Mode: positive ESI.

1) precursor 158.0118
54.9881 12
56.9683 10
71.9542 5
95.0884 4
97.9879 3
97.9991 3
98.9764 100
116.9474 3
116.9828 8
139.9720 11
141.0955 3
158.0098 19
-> Reads as inorganic or metal-containing ion. RT 11.6 min.

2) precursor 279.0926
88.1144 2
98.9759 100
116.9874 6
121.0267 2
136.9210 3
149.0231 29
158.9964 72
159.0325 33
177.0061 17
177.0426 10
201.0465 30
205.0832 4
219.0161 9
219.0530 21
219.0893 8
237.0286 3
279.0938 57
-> Ion formula C18H16OP+; adduct and structure open. Much of the strong signal is not assigned to this ion. RT 18.1 min.

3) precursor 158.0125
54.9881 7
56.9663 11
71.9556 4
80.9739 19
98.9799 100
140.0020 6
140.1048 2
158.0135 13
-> Reads as inorganic or metal-containing ion. RT 18.1 min.

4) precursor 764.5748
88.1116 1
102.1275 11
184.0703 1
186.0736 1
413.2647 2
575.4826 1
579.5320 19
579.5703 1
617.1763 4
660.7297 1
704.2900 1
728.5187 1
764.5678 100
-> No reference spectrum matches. Formula: undetermined. Small ions: 102.1275 C6H16N+, 88.1116 C5H14N+. RT 13.1 min.

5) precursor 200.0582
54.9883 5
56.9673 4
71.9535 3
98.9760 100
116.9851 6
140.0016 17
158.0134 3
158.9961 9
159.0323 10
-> Probably not a sample metabolite as such: calcium adduct ion, CaC7H14NO3+. RT 18.0 min.

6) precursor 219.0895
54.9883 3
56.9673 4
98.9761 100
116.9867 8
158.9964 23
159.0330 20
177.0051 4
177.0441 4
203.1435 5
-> Reads as metal adduct ion. RT 18.2 min.

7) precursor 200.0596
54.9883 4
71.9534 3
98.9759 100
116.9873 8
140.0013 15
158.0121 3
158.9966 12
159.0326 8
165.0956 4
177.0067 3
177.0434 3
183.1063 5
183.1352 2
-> Probably not a sample metabolite as such: calcium adduct ion, CaC7H14NO3+. RT 11.6 min.

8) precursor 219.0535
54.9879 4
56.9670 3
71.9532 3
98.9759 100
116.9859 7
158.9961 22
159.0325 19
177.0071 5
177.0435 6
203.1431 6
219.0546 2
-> Reads as metal adduct ion. RT 18.0 min.

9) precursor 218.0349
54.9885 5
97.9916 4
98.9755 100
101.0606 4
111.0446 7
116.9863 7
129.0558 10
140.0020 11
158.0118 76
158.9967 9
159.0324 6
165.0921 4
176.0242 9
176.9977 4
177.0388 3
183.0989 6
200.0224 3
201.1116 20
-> Probably not a sample metabolite as such: calcium adduct ion, CaC6H12NO5+. RT 11.8 min.

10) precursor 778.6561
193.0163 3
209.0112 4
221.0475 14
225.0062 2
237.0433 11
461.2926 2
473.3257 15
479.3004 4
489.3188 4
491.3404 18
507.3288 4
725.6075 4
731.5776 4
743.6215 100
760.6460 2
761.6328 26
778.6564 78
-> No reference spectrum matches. Formula: undetermined. Losses from the precursor: NH3 to 761.6328, H2O + NH3 to 743.6215. RT 16.5 min.

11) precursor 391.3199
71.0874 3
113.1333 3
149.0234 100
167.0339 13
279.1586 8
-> C25H43O3+; most likely C25H42O3 as [M+H]+. No structure assigned. RT 12.8 min.

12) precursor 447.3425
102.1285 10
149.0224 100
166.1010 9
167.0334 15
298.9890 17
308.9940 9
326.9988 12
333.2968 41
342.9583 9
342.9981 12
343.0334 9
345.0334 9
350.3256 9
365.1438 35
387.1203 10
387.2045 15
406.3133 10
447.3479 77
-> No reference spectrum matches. Formula: undetermined. Small ions: 102.1285 C6H16N+. RT 13.9 min.

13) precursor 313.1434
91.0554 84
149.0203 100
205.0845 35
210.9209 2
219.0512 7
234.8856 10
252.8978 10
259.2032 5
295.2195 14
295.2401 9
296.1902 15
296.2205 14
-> Ion formula C19H21O4+; adduct and structure open. A better scan would help confirm this. RT 18.1 min.

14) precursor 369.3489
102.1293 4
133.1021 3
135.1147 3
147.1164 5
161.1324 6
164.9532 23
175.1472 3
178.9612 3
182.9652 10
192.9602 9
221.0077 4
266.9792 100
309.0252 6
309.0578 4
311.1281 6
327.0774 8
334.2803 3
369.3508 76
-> Tentative composition C27H45+. The call may need more than this one scan. RT 14.8 min.

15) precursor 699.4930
120.9664 1
309.1320 1
579.5363 22 C35H72NaO4+
595.1697 2
601.5164 24 C37H70NaO4+
639.1534 3
639.1918 1
657.1741 3
699.4915 100 C37H73NaO8P+ precursor
-> C37H73NaO8P+; most likely C37H73O8P as [M+Na]+. No structure assigned. Likely class: Glycerophospholipids. RT 14.4 min.

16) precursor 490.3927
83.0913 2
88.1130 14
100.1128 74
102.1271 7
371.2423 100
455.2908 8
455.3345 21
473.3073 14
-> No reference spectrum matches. Formula: undetermined. Small ions: 102.1271 C6H16N+, 100.1128 C6H14N+, 88.1130 C5H14N+. RT 11.8 min.

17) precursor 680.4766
439.2033 6 C26H32O4P+
495.2669 20 C30H40O4P+
551.3271 25 C34H48O4P+
607.3879 29 C38H56O4P+
663.4509 100 C42H64O4P+
680.4774 15 C42H67NO4P+ precursor
-> Likely Tris(2,4-di-tert-butylphenyl)phosphate, CC(C)(C)c1ccc(OP(=O)(Oc2ccc(C(C)(C)C)cc2C(C)(C)C)Oc2ccc(C(C)(C)C)cc2C(C)(C)C)c(C(C)(C)C)c1 or a close isomer (C42H63O4P, [M+NH4]+). Likely class: Organic phosphoric acids and derivatives. RT 12.0 min.
Possible structures for C42H63O4P [M+NH4]+ (probability): 36% Tris(2,4-di-tert-butylphenyl)phosphate, CC(C)(C)c1ccc(OP(=O)(Oc2ccc(C(C)(C)C)cc2C(C)(C)C)Oc2ccc(C(C)(C)C)cc2C(C)(C)C)c(C(C)(C)C)c1; 4% tris(3,5-ditert-butylphenyl) phosphate, CC(C)(C)c1cc(OP(=O)(Oc2cc(C(C)(C)C)cc(C(C)(C)C)c2)Oc2cc(C(C)(C)C)cc(C(C)(C)C)c2)cc(C(C)(C)C)c1; 60% not listed

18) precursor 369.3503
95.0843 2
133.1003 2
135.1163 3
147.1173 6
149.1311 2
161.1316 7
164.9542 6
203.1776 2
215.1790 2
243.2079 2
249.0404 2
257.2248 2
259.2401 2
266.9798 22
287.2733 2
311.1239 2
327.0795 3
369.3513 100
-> Tentative composition C27H45+. The call may need more than this one scan. RT 12.9 min.

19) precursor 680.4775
439.2008 6 C26H32O4P+
495.2645 22 C30H40O4P+
551.3287 28 C34H48O4P+
607.3888 34 C38H56O4P+
663.4531 100 C42H64O4P+
680.4772 17 C42H67NO4P+ precursor
-> Likely Tris(2,4-di-tert-butylphenyl)phosphate, CC(C)(C)c1ccc(OP(=O)(Oc2ccc(C(C)(C)C)cc2C(C)(C)C)Oc2ccc(C(C)(C)C)cc2C(C)(C)C)c(C(C)(C)C)c1 or a close isomer (C42H63O4P, [M+NH4]+). Likely class: Organic phosphoric acids and derivatives. RT 15.2 min.
Possible structures for C42H63O4P [M+NH4]+ (probability): 36% Tris(2,4-di-tert-butylphenyl)phosphate, CC(C)(C)c1ccc(OP(=O)(Oc2ccc(C(C)(C)C)cc2C(C)(C)C)Oc2ccc(C(C)(C)C)cc2C(C)(C)C)c(C(C)(C)C)c1; 4% tris(3,5-ditert-butylphenyl) phosphate, CC(C)(C)c1cc(OP(=O)(Oc2cc(C(C)(C)C)cc(C(C)(C)C)c2)Oc2cc(C(C)(C)C)cc(C(C)(C)C)c2)cc(C(C)(C)C)c1; 60% not listed

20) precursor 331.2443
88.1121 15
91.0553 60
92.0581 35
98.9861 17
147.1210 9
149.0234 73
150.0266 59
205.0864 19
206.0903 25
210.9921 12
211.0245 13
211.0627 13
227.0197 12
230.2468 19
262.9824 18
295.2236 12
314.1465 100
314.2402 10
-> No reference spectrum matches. Formula: undetermined. Losses from the precursor: 2 H2O to 295.2236. Small ions: 91.0553 C7H7+, 88.1121 C5H14N+. Possible markers: 91.0553 (benzyl or tropylium). RT 13.4 min.

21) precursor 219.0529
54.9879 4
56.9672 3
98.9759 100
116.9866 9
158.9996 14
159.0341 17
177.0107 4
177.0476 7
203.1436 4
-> Reads as metal adduct ion. RT 11.7 min.

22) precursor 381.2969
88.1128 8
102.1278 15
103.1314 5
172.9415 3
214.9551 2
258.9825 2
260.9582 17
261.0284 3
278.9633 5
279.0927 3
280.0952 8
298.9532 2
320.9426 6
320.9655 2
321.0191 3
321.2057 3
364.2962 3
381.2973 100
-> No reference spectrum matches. Formula: undetermined. Small ions: 102.1278 C6H16N+, 88.1128 C5H14N+. RT 15.8 min.

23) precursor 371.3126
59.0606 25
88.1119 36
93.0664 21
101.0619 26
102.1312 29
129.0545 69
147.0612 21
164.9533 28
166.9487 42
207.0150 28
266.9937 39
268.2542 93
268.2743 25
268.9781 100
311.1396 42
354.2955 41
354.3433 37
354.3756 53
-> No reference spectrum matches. Formula: undetermined. Small ions: 88.1119 C5H14N+, 59.0606 C2H7N2+. RT 11.6 min.

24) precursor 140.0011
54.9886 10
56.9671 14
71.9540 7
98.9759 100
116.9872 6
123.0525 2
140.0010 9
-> Reads as inorganic or metal-containing ion. RT 18.2 min.

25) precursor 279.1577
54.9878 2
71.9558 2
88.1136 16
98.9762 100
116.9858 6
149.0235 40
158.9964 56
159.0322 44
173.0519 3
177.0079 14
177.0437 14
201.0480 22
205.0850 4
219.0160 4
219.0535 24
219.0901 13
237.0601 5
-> Probably not a sample metabolite as such: calcium adduct ion, CaC10H27N2O4+. RT 11.7 min.

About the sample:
Sample: method: reversed phase LC-QTOF; run type: pooled QC
Data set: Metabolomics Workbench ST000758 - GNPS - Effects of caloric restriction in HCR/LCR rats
